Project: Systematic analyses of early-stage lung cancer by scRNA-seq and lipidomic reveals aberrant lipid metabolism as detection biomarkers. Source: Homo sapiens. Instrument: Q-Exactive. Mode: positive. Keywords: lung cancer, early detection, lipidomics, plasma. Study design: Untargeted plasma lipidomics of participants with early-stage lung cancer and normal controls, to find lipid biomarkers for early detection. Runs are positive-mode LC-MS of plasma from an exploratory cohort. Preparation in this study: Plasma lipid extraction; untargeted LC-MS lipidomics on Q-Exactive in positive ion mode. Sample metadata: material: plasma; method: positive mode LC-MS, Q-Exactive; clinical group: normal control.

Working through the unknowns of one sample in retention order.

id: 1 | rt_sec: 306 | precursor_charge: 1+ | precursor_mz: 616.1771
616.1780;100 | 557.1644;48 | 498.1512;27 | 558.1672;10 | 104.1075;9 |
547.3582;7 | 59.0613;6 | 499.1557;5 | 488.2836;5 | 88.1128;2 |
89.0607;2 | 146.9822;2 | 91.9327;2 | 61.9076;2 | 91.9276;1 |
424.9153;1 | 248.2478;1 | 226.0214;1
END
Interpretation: Small ions: 104.1075 C5H14NO+, 88.1128 C5H14N+, 59.0613 C2H7N2+. Commonly read as 104.1075 (choline), though other structures fit. No formula scored well. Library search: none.

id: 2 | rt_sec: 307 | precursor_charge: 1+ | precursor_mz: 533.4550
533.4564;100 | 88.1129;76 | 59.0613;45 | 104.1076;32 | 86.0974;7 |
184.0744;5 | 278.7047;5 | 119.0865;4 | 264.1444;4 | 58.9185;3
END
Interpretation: Composition C32H62NaO4+; not identified further. Another ion of the same compound would help confirm this. Much of the strong signal is not assigned to this ion.

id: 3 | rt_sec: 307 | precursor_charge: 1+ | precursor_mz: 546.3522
104.1076;100 "C5H14NO+" | 546.3544;55 "precursor" | 487.2808;50 "C23H45NaO7P+ loss of C3H9N" | 146.9820;21 "C2H5NaO4P+" | 86.0972;21 "C5H12N+" |
341.3051;9 "C21H41O3+" | 488.2831;8 | 105.1107;4 | 71.0864;3 | 60.0816;2 |
71.0738;2 | 57.0707;2
END
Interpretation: Likely formula C26H54NO7P ([M+Na]+, ion C26H54NNaO7P+). Class: Glycerophospholipids.
